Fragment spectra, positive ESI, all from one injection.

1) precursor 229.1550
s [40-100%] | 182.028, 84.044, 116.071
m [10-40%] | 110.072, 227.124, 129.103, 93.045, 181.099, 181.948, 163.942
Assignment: The ion is C11H21N2O3+. This scan alone may not settle the call. Some main peaks are unassigned, so the spectrum may be mixed. RT 1.3 min.

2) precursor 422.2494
s [40-100%] | 84.081 [C5H10N+], 241.155 [C12H21N2O3+], 195.150 [C11H19N2O+]
m [10-40%] | 243.168, 210.113 [C11H16NO3+], 129.101 [C6H13N2O+], 136.076 [C8H10NO+], 302.207 [C14H28N3O4+], 126.093, 246.133 [C11H20NO5+]
Assignment: C18H36N3O8+; most likely C18H35N3O8 as [M+H]+. No structure assigned. This scan alone may not settle the call. RT 1.3 min.

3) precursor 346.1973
s [40-100%] | 116.070 [C5H10NO2+], 201.123 [C9H17N2O3+], 86.097 [C5H12N+]
m [10-40%] | 227.103 [C10H15N2O4+], 84.044 [C4H6NO+], 102.055 [C4H8NO2+], 215.139 [C10H19N2O3+], 181.097 [C9H13N2O2+]
w [0-10%] | 229.114, 129.103 [C6H13N2O+]
Assignment: C15H28N3O6+; most likely C15H27N3O6 as [M+H]+. No structure assigned. RT 1.3 min.

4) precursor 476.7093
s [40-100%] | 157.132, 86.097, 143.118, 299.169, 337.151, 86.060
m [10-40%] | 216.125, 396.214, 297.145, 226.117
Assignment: Fragments with one fitting formula: 86.097 C5H12N+, 86.060 C4H8NO+. RT 1.3 min.

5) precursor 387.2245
s [40-100%] | 187.109 [C8H15N2O3+], 173.129 [C8H17N2O2+]
m [10-40%] | 86.096 [C5H12N+], 197.128 [C10H17N2O2+], 215.139 [C10H19N2O3+], 84.046, 129.104, 188.109, 101.070, 84.081 [C5H10N+]
Assignment: Best ion formula, uncertain: C17H31N4O6+. RT 1.3 min.

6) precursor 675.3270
s [40-100%] | 675.330
m [10-40%] | 658.303 [C27H44N7O12+ (loss of NH3)], 546.286 [C22H40N7O9+], 241.131
w [0-10%] | 227.109, 483.258, 529.262, 152.053, 326.138, 219.094
Assignment: Best ion formula, uncertain: C27H47N8O12+. This scan alone may not settle the call. RT 1.3 min.
Candidates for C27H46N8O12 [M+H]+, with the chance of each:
  CC(C)CC(NC(=O)C(CCC(=O)O)NC(=O)C(N)CCCN=C(N)N)C(=O)NC(CCC(=O)O)C(=O)NC(CCC(=O)O)C(=O)O: 9%
  CCC(C)C(NC(=O)C(CCC(=O)O)NC(=O)C(N)CCCNC(=N)N)C(=O)NC(CCC(=O)O)C(=O)NC(CCC(=O)O)C(=O)O (in silico): 3%
  other: 88%

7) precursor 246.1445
s [40-100%] | 141.103 [C7H13N2O+], 84.081 [C5H10N+], 110.023 [C5H4NO2+], 166.086 [C9H12NO2+ (loss of CH8N2O2)]
m [10-40%] | 113.107 [C6H13N2+], 98.023 [C4H4NO2+], 212.092, 181.098 [C9H13N2O2+ (loss of CH7NO2)], 187.107 [C8H15N2O3+ (loss of C2H5NO)], 86.097 [C5H12N+]
Assignment: [M+H]+ of C10H19N3O4; a weak lead is Asn-Leu, CC(C)CC(NC(=O)C(N)CC(N)=O)C(=O)O or something close to it. Class: Carboxylic acids and derivatives. RT 1.2 min.
Candidates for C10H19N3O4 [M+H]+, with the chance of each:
  Asn-Leu, CC(C)CC(NC(=O)C(N)CC(N)=O)C(=O)O: 60%
  Asparaginyl-Isoleucine, CCC(C)C(NC(=O)C(N)CC(N)=O)C(=O)O: 4%
  other: 36%

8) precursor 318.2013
s [40-100%] | 86.096 [C5H12N+], 185.165 [C10H21N2O+]
m [10-40%] | 173.130, 215.141 [C13H17N3+•], 84.080, 110.072 [C5H8N3+], 87.099, 143.119, 201.123 [C9H17N2O3+], 205.085
Assignment: C14H28N3O5+; most likely C14H27N3O5 as [M+H]+. No structure assigned. This scan alone may not settle the call. RT 1.3 min.
Candidates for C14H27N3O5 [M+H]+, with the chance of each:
  Val-Leu-Ser, CC(C)CC(NC(=O)C(N)C(C)C)C(=O)NC(CO)C(=O)O: 12%
  Val-Ile-Ser, CCC(C)C(NC(=O)C(N)C(C)C)C(=O)NC(CO)C(=O)O: 7%
  Leu-Val-Ser, CC(C)CC(N)C(=O)NC(C(=O)NC(CO)C(=O)O)C(C)C: 7%
  Ile-Ser-Val, CCC(C)C(N)C(=O)NC(CO)C(=O)NC(C(=O)O)C(C)C: 5%
  Ser-Ile-Val, CCC(C)C(NC(=O)C(N)CO)C(=O)NC(C(=O)O)C(C)C: 4%
  other: 65%

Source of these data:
Sample origin: Lactobacillus gasseri
Mass spectrometer: maXis
Study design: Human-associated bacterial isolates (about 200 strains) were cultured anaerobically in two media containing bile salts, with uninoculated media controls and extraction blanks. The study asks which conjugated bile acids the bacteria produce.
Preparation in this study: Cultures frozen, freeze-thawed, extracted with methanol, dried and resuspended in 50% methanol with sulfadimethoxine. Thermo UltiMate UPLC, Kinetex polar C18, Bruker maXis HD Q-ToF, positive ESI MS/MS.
Extract: methanol
Strain: Lactobacillus gasseri EX336960VC03
Method: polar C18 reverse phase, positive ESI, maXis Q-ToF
Time: 72 h anaerobic incubation
Medium: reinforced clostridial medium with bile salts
Material: bacterial culture
Study: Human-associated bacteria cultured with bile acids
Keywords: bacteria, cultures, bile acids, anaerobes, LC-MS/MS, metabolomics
